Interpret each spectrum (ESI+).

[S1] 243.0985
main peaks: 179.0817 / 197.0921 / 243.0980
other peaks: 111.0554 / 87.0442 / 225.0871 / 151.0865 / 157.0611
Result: Likely formula C10H14N2O5 ([M+H]+, ion C10H15N2O5+). Retention 0.6 min.
Fragment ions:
- 243.0980: C10H15N2O5+ precursor
- 225.0871: C10H13N2O4+ loss of H2O
- 197.0921: C9H13N2O3+ loss of CH2O2
- 179.0817: C9H11N2O2+ loss of CH2O2 + H2O
- 157.0611: C6H9N2O3+ loss of C4H6O2
- 151.0865: C8H11N2O+ loss of C2H4O4
- 111.0554: C5H7N2O+ loss of C5H8O4
- 87.0442: C4H7O2+ loss of C6H8N2O3

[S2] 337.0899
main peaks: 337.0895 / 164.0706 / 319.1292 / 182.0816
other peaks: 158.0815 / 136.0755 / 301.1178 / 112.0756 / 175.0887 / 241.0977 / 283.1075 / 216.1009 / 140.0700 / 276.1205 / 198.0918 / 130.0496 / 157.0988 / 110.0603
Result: Ion formula C14H18NaO8+; adduct and structure open. Another ion of the same compound would help confirm this. Much of the strong signal is not assigned to this ion. Retention 0.7 min.

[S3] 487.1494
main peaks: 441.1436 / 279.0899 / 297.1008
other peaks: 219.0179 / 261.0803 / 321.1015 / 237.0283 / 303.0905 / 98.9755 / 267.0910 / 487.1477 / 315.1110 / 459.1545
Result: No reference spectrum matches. Tentative formulas, best first: C19H27N4O9S+ 0.19. Neutral losses: CH2O2 to 441.1436. Retention 1.5 min.

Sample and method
Sample origin: Cucumis melo
MS platform: Q Exactive
Material: leaf 6
Treatment: Bacillus FZB42
Title: bacterized plants
Keywords: Bacterized plants
